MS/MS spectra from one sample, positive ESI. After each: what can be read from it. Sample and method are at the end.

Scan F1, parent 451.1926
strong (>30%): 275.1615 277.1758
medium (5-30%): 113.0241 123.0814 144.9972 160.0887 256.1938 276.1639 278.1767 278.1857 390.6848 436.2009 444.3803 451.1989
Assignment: Mass differences fit C6H8O6 to 275.1615. Small ions: 123.0814 C8H11O+, 113.0241 C5H5O3+. No formula scored well. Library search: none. Observed at 184 s. Energy setting: 15.

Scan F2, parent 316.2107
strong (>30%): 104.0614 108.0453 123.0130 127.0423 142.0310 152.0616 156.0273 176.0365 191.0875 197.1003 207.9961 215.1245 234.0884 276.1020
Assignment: Tentative composition C16H30NO5+. This scan alone may not settle the call. Much of the strong signal is not assigned to this ion. Observed at 185 s. Energy setting: 15.

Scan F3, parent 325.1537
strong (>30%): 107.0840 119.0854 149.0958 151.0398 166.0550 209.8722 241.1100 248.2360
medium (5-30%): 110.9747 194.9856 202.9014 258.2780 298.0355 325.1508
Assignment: No formula scored well. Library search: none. Observed at 187 s. Energy setting: 15.

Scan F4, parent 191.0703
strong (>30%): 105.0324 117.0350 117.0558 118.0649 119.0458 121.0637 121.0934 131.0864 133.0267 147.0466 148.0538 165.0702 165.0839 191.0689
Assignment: Tentative composition C11H11O3+. Much of the strong signal is not assigned to this ion. Observed at 191 s. Energy setting: 15.

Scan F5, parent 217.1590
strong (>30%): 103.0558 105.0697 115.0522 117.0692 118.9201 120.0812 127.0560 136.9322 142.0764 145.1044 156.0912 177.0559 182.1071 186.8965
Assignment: No formula scored well. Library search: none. Observed at 193 s. Energy setting: 15.

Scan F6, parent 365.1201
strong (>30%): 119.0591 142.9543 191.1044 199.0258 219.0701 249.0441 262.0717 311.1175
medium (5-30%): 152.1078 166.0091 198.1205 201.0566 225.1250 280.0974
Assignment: Tentative composition C16H22NaO8+. The call may need more than this one scan. Much of the strong signal is not assigned to this ion. Observed at 194 s. Energy setting: 15.

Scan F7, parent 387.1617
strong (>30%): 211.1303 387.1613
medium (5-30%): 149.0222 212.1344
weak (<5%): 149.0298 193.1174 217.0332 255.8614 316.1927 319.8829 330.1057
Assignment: Tentative composition C16H28NaO9+. Another ion of the same compound would help confirm this. Confidence 0.62. Observed at 195 s. Energy setting: 15.
Peak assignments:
- 387.1613: C16H28NaO9+ precursor
- 211.1303: C10H20NaO3+

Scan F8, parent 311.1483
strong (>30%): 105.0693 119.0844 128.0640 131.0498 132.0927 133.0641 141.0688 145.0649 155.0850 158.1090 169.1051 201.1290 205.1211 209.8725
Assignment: Tentative composition C16H23O6+. Another ion of the same compound would help confirm this. Confidence 0.78. Observed at 196 s. Energy setting: 15.
Peak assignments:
- 205.1211: C13H17O2+
- 201.1290: C14H17O+
- 155.0850: C12H11+
- 145.0649: C10H9O+
- 141.0688: C11H9+
- 133.0641: C9H9O+
- 131.0498: C9H7O+
- 119.0844: C9H11+
- 105.0693: C8H9+

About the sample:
Instrument: Waters SYNAPT G2-S
